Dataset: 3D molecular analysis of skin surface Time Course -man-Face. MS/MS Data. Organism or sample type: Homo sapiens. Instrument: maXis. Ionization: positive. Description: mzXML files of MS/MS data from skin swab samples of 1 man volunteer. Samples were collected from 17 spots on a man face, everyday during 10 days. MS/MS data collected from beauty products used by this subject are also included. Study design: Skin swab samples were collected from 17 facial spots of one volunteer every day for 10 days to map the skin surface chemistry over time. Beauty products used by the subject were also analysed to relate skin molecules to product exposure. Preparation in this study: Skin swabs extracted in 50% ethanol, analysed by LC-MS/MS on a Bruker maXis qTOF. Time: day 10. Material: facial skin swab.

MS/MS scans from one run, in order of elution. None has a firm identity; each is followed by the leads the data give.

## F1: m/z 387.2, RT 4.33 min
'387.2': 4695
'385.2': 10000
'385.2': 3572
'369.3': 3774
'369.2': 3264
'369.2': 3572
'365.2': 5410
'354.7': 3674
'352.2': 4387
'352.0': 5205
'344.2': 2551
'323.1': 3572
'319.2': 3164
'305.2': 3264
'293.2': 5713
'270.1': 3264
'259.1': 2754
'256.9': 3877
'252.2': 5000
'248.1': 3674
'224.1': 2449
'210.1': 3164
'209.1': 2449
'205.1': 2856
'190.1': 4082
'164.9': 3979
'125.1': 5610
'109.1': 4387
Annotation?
Tentative composition C21H33F2O4+. Another ion of the same compound would help confirm this.

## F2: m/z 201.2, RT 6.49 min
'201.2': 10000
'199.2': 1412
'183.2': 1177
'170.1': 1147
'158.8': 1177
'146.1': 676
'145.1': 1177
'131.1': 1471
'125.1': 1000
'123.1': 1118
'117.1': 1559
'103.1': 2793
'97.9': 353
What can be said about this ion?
Tentative composition C12H25O2+.

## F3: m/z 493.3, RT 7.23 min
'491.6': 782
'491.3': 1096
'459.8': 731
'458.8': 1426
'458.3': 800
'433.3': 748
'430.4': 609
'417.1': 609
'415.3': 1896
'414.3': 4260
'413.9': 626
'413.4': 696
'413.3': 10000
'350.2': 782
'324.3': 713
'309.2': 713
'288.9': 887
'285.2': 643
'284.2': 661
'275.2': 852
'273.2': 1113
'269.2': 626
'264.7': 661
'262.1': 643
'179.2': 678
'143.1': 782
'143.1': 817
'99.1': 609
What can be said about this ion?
[M+Na]+ of C22H46O8S; a weak lead is CCCCCCCCCCCCCCOCCOCCOCCOCCOS(=O)(=O)O or something close to it. This scan alone may not settle the call.
Chance of each structure for C22H46O8S [M+Na]+: CCCCCCCCCCCCCCOCCOCCOCCOCCOS(=O)(=O)O 0.51; other 0.49

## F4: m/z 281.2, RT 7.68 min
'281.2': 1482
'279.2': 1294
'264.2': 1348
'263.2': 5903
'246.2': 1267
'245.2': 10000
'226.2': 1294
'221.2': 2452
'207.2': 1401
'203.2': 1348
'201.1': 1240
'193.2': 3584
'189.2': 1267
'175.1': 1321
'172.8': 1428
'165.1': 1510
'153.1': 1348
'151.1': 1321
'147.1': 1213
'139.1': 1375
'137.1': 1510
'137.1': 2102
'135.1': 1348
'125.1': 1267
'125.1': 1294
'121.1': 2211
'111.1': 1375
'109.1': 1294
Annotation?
Tentative composition C18H33O2+.

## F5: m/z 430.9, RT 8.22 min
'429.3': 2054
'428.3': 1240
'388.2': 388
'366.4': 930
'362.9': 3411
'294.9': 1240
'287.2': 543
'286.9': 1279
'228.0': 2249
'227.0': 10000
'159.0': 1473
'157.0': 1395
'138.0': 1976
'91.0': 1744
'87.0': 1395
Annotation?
Likely inorganic or metal-containing ion.
